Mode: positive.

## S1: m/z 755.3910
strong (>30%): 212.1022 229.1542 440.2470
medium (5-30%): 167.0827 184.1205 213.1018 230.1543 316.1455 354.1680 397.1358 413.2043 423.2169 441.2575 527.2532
Ion C33H55N8O12+, likely [M+H]+ of C33H54N8O12; structure open. A better scan would help confirm this. Observed at 150 s.
Peak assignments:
167.0827: C8H11N2O2+
212.1022: C9H14N3O3+
213.1018: C13H13N2O+
230.1543: C15H20NO+

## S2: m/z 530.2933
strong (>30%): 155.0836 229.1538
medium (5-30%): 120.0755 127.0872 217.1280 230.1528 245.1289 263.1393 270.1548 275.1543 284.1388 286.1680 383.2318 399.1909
[M+H]+ of C27H39N5O6; a weak lead is CCC(C)C(NC(=O)C1CCCN1C(=O)CNC(=O)C1CCCN1C(=O)C(N)Cc1ccccc1)C(=O)O or something close to it. Likely class: Polypeptides. A better scan would help confirm this. Observed at 150 s.
Structure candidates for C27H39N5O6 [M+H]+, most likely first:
CCC(C)C(NC(=O)C1CCCN1C(=O)CNC(=O)C1CCCN1C(=O)C(N)Cc1ccccc1)C(=O)O 0.29
CC(C)CC(NC(=O)C1CCCN1C(=O)CNC(=O)C1CCCN1C(=O)C(N)Cc1ccccc1)C(=O)O (in silico) 0.07
CCC(C)C(NC(=O)C1CCCN1C(=O)C(Cc1ccccc1)NC(=O)C1CCCN1C(=O)CN)C(=O)O 0.03
something else 0.61
Peak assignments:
120.0755: C3H10N3O2+
127.0872: C6H11N2O+
155.0836: C12H11+
217.1280: C8H17N4O3+
229.1538: C11H21N2O3+
230.1528: C15H20NO+
245.1289: C14H17N2O2+
263.1393: C14H19N2O3+
270.1548: C11H20N5O3+
275.1543: C19H19N2+
284.1388: C16H18N3O2+
399.1909: C22H27N2O5+ (loss of C5H13N3O)

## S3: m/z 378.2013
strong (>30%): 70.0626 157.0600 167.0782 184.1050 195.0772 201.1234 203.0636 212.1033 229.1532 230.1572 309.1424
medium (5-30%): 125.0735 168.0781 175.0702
Likely magnesium adduct ion: MgC18H30N2O5+. Observed at 152 s.

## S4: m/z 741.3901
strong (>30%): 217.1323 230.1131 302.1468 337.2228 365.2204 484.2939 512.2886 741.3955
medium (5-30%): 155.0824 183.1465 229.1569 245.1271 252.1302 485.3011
[M+H]+ of C36H52N8O9; a weak lead is CCC(C)C(NC(=O)C1CCCN1C(=O)CNC(=O)C1CCCN1C(=O)C(N)Cc1ccccc1)C(=O)N1CCCC1C(=O)NC(CC(N)=O)C(=O)O or something close to it. Observed at 152 s.
Structure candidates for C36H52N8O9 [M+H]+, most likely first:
CCC(C)C(NC(=O)C1CCCN1C(=O)CNC(=O)C1CCCN1C(=O)C(N)Cc1ccccc1)C(=O)N1CCCC1C(=O)NC(CC(N)=O)C(=O)O 0.51
CC(C)CC(NC(=O)C1CCCN1C(=O)CNC(=O)C1CCCN1C(=O)C(N)Cc1ccccc1)C(=O)N1CCCC1C(=O)NC(CC(N)=O)C(=O)O (in silico) 0.03
something else 0.46
Peak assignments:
155.0824: C7H11N2O2+
217.1323: C13H17N2O+
252.1302: C7H18N5O5+
741.3955: precursor

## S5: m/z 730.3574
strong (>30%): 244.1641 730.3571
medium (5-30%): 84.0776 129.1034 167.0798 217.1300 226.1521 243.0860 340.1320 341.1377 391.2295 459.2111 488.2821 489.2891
Ion C35H52N7O8S+, likely [M+H]+ of C35H51N7O8S; structure open. Observed at 156 s.
Peak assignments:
129.1034: C6H13N2O+
217.1300: C8H17N4O3+
226.1521: C6H20N5O4+
244.1641: C11H22N3O3+
730.3571: precursor

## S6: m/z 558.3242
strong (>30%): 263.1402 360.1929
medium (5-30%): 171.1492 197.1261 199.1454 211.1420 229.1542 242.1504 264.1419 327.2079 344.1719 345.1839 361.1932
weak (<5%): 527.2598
Likely CC(C)C(N)C(=O)NC(C(=O)N1CCCC1C(=O)N1CCCC1C(=O)NC(Cc1ccccc1)C(=O)O)C(C)C or a close isomer (C29H43N5O6, [M+H]+). Likely class: Polypeptides. Observed at 156 s.
Structure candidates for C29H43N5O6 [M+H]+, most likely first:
CC(C)C(N)C(=O)NC(C(=O)N1CCCC1C(=O)N1CCCC1C(=O)NC(Cc1ccccc1)C(=O)O)C(C)C 0.74
something else 0.26
Peak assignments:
171.1492: C9H19N2O+
199.1454: C10H19N2O2+
229.1542: C11H21N2O3+
242.1504: C11H20N3O3+
327.2079: C20H27N2O2+
344.1719: C17H22N5O3+
345.1839: C19H25N2O4+
360.1929: C19H26N3O4+ (loss of C10H18N2O2)

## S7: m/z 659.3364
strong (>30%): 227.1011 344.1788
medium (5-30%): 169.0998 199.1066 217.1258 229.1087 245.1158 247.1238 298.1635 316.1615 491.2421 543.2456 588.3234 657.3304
Ion C32H47N6O9+, likely [M+H]+ of C32H46N6O9; structure open. A better scan would help confirm this. Observed at 156 s.
Structure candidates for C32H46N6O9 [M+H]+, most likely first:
CC(N)C(=O)N1CCCC1C(=O)NC(Cc1ccccc1)C(=O)N1CCCC1C(=O)NC(CCC(=O)O)C(=O)NC(C(=O)O)C(C)C (in silico) 0.20
something else 0.80
Peak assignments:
169.0998: C13H13+
199.1066: C9H15N2O3+
247.1238: C17H15N2+
543.2456: C27H35N4O8+ (loss of C5H12N2O)

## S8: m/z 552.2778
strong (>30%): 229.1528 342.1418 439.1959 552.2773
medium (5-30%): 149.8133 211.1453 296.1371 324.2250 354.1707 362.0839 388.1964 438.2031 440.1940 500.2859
Ion C27H39N5NaO6+, likely [M+Na]+ of C27H39N5O6; structure open. A better scan would help confirm this. Observed at 168 s.
Structure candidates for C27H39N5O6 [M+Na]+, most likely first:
CC(C)CC(NC(=O)C1CCCN1C(=O)C(Cc1ccccc1)NC(=O)C1CCCN1C(=O)CN)C(=O)O 0.04
CCC(C)C(NC(=O)C1CCCN1C(=O)C(Cc1ccccc1)NC(=O)C1CCCN1C(=O)CN)C(=O)O 0.04
CCC(C)C(NC(=O)C1CCCN1C(=O)C(Cc1ccccc1)NC(=O)CNC(=O)C1CCCN1)C(=O)O (in silico) 0.04
something else 0.88

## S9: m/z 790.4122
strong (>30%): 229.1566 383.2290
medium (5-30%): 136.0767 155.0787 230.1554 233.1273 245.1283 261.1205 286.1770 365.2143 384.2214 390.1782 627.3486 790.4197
[M+H]+ of C41H55N7O9; a weak lead is CCC(C)C(NC(=O)C1CCCN1C(=O)CNC(=O)C1CCCN1C(=O)C(Cc1ccccc1)NC(=O)C1CCCN1C(=O)C(N)Cc1ccc(O)cc1)C(=O)O or something close to it. Observed at 175 s.
Structure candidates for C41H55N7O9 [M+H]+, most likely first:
CCC(C)C(NC(=O)C1CCCN1C(=O)CNC(=O)C1CCCN1C(=O)C(Cc1ccccc1)NC(=O)C1CCCN1C(=O)C(N)Cc1ccc(O)cc1)C(=O)O 0.70
something else 0.30
Peak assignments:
136.0767: C8H10NO+
230.1554: C15H20NO+
233.1273: C13H17N2O2+
245.1283: C14H17N2O2+
790.4197: precursor

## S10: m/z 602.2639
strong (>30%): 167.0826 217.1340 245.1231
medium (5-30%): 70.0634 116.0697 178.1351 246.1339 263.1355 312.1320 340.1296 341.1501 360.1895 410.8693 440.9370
Ion C29H40N5O7S+, likely [M+H]+ of C29H39N5O7S; structure open. A better scan would help confirm this. Observed at 179 s.
Structure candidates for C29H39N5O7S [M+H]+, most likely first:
CSCCC(NC(=O)C1CCC(=O)N1)C(=O)N1CCCC1C(=O)NC(Cc1ccccc1)C(=O)N1CCCC1C(=O)O (in silico) 0.18
something else 0.82
Peak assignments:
70.0634: C4H8N+
116.0697: C5H10NO2+
167.0826: C8H11N2O2+
217.1340: C13H17N2O+

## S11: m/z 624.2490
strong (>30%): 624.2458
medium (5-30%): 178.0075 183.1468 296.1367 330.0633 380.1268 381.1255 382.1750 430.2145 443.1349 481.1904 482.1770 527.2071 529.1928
Ion C29H39N5NaO7S+, likely [M+Na]+ of C29H39N5O7S; structure open. Another ion of the same compound would help confirm this. Observed at 179 s.
Peak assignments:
183.1468: C8H20N2NaO+
624.2458: precursor

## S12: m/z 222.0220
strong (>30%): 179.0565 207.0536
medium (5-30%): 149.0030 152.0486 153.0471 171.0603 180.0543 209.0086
Reads as metal adduct ion. A better scan would help confirm this. Observed at 204 s.

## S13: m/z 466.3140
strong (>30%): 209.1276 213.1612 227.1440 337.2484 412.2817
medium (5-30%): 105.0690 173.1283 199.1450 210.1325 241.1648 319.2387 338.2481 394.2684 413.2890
[M+H]+ of C26H43NO6, probably glycocholic acid, CC(CCC(=O)NCC(=O)O)C1CCC2C3C(O)CC4CC(O)CCC4(C)C3CC(O)C12C. Likely class: Steroids and steroid derivatives. Observed at 216 s.
Structure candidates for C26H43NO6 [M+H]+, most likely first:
glycocholic acid, CC(CCC(=O)NCC(=O)O)C1CCC2C3C(O)CC4CC(O)CCC4(C)C3CC(O)C12C 0.83
something else 0.17
Peak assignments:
105.0690: C8H9+
213.1612: C16H21+
227.1440: C16H19O+
319.2387: C24H31+ (loss of C2H13NO6)
338.2481: C23H32NO+ (loss of C3H12O5)
413.2890: C23H41O6+ (loss of C3H3N)

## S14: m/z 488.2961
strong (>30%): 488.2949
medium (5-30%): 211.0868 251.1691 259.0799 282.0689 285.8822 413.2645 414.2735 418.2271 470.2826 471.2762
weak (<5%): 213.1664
Likely glycocholic acid, CC(CCC(=O)NCC(=O)O)C1CCC2C3C(O)CC4CC(O)CCC4(C)C3CC(O)C12C or a close isomer (C26H43NO6, [M+Na]+). Likely class: Steroids and steroid derivatives. A better scan would help confirm this. Observed at 216 s.
Structure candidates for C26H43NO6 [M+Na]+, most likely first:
glycocholic acid, CC(CCC(=O)NCC(=O)O)C1CCC2C3C(O)CC4CC(O)CCC4(C)C3CC(O)C12C 0.29
glycohyocholic acid, CC(CCC(=O)NCC(=O)O)C1CCC2C3C(O)C(O)C4CC(O)CCC4(C)C3CCC12C 0.09
CC(CCC(=O)NCC(=O)O)C1CCC2C3(O)CCC4CC(O)CCC4(C)C3CC(O)C12C 0.04
CC(CCC(=O)O)C1CCC2C3C(O)CC4CC(OC(=O)CN)CCC4(C)C3CC(O)C12C 0.03
something else 0.55
Peak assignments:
413.2645: C24H38NaO4+ (loss of C2H5NO2)
470.2826: C26H41NNaO5+ (loss of H2O)
471.2762: C26H40NaO6+ (loss of NH3)
488.2949: precursor

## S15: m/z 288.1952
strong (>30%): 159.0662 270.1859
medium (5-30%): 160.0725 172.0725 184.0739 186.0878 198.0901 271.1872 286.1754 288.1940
Ion formula probably C18H26NO2+. A better scan would help confirm this. Observed at 226 s.
Peak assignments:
270.1859: C18H24NO+ (loss of H2O)
288.1940: precursor

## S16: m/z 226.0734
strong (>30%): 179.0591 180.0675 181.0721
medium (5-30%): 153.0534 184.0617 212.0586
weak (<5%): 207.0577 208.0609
Likely calcium adduct ion: CaC6H18O6+. A better scan would help confirm this. Observed at 228 s.

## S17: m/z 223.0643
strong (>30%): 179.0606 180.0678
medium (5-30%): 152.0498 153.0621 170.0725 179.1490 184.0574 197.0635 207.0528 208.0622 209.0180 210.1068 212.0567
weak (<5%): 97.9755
Likely calcium adduct ion: CaC10H15O3+. Observed at 229 s.

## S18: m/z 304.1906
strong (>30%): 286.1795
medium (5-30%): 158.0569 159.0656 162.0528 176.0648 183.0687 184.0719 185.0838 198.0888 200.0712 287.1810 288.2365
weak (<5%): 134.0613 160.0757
Composition C18H26NO3+; not identified further. Observed at 235 s.

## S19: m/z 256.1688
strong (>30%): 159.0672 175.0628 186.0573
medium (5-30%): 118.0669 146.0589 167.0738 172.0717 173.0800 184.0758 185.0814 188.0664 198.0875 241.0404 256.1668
Ion formula probably C17H22NO+. A better scan would help confirm this. Observed at 251 s.

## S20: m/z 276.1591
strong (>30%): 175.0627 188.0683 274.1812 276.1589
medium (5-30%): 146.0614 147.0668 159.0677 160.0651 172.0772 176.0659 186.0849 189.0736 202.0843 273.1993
Ion formula probably C16H22NO3+. A better scan would help confirm this. Observed at 253 s.
Structure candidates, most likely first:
2-heptyl-1,3-dihydroxyquinolin-4-one, CCCCCCCc1c(O)c(=O)c2ccccc2n1O as [M+H]+ 0.10
1-hydroxy-2-(7-hydroxyheptyl)quinolin-1-ium-4-ol, OCCCCCCCc1cc(O)c2ccccc2[n+]1O as [M+H]+ 0.08
3-hydroxy-2-(7-hydroxyheptyl)-1H-quinolin-4-one, OCCCCCCCc1nc2ccccc2c(O)c1O as [M+H]+ (in silico) 0.08
something else 0.74
Peak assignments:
146.0614: C9H8NO+ (loss of C7H14O2)
172.0772: C11H10NO+ (loss of C5H12O2)
188.0683: C11H10NO2+ (loss of C5H12O)
202.0843: C12H12NO2+ (loss of C4H10O)
276.1589: precursor

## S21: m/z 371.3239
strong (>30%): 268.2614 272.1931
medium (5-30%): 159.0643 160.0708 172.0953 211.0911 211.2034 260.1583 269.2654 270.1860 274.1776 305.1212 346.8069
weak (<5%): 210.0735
Ion formula probably C21H43N2O3+. Observed at 254 s.
Peak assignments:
172.0953: C8H14NO3+ (loss of C13H29N)
211.2034: C14H27O+ (loss of C7H16N2O2)
268.2614: C17H34NO+ (loss of C4H9NO2)

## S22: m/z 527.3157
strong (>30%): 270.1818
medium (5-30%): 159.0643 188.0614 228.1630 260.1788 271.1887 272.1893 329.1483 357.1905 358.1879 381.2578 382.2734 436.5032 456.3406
[M+Na]+ of C26H48O9; a weak lead is Rha-C10-C10, CCCCCCCC(CC(=O)O)OC(=O)CC(CCCCCCC)OC1OC(C)C(O)C(O)C1O or something close to it. A better scan would help confirm this. Observed at 256 s.
Structure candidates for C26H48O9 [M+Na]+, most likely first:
Rha-C10-C10, CCCCCCCC(CC(=O)O)OC(=O)CC(CCCCCCC)OC1OC(C)C(O)C(O)C1O 0.33
CC1OC(OCCCCCCCCCC(=O)OCCCCCCCCCC(=O)O)C(O)C(O)C1O 0.03
something else 0.64
Peak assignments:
381.2578: C20H38NaO5+ (loss of C6H10O4)

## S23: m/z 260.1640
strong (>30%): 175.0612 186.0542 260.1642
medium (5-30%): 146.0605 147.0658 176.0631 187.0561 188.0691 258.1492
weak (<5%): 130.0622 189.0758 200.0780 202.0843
Ion C16H22NO2+, likely [M+H]+ of C16H21NO2; structure open. Observed at 259 s.

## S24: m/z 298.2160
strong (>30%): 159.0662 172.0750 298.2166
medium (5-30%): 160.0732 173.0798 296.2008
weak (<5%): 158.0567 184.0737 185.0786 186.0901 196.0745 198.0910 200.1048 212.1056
[M+H]+ of C20H27NO; a weak lead is CCCCCCCCC=CCc1cc(=O)c2ccccc2[nH]1 or something close to it. Likely class: Quinolines and derivatives. Observed at 272 s.
Structure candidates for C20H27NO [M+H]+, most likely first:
CCCCCCCCC=CCc1cc(=O)c2ccccc2[nH]1 0.51
2-[(E)-dec-1-enyl]-1-methylquinolin-4-one, CCCCCCCCC=Cc1cc(=O)c2ccccc2n1C 0.06
2-octyl-1-prop-1-enylquinolin-4-one, CC=Cn1c(CCCCCCCC)cc(=O)c2ccccc21 0.04
something else 0.39
Peak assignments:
172.0750: C11H10NO+ (loss of C9H18)
184.0737: C12H10NO+ (loss of C8H18)
186.0901: C12H12NO+ (loss of C8H16)
198.0910: C13H12NO+ (loss of C7H16)
200.1048: C13H14NO+ (loss of C7H14)
212.1056: C14H14NO+ (loss of C6H14)
298.2166: precursor

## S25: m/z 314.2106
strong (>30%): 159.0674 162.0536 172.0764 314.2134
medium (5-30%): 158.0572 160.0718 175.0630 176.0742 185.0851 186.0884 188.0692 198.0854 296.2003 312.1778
Ion formula probably C20H28NO2+. A better scan would help confirm this. Observed at 272 s.

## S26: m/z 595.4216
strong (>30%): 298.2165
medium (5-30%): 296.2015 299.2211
Ion formula probably C40H55N2O2+. Another ion of the same compound would help confirm this. Observed at 283 s.
Peak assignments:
296.2015: C20H26NO+
298.2165: C20H28NO+

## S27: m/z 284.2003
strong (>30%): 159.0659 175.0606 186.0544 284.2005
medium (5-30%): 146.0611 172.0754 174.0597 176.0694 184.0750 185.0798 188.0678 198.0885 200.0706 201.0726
Likely calcium adduct ion: CaC13H30N3O+. Observed at 285 s.

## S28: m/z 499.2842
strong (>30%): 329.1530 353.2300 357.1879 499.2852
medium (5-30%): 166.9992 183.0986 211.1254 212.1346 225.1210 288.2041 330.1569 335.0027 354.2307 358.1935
[M+Na]+ of C24H44O9; a weak lead is CCCCCCCC(CC(=O)O)OC(=O)CC(CCCCC)OC1OC(C)C(O)C(O)C1O or something close to it. Likely class: Fatty Acyls. Observed at 289 s.
Structure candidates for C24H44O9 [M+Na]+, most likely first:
CCCCCCCC(CC(=O)O)OC(=O)CC(CCCCC)OC1OC(C)C(O)C(O)C1O 0.23
CCCCCCCC(CC(=O)OC(CCCCC)CC(=O)O)OC1OC(C)C(O)C(O)C1O (in silico) 0.04
something else 0.73
Peak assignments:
183.0986: C8H16NaO3+
353.2300: C18H34NaO5+ (loss of C6H10O4)
499.2852: precursor

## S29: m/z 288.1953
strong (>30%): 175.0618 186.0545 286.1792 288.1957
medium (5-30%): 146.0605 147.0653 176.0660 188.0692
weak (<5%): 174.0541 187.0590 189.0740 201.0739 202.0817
Composition C18H26NO2+; not identified further. Observed at 293 s.

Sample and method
Species: Pseudomonas aeruginosa
Acquired on: microTOF LC
Extract: ethyl acetate/methanol
Strain: PA14
Genotype: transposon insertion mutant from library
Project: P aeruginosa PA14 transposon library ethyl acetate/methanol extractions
Keywords: proteomics
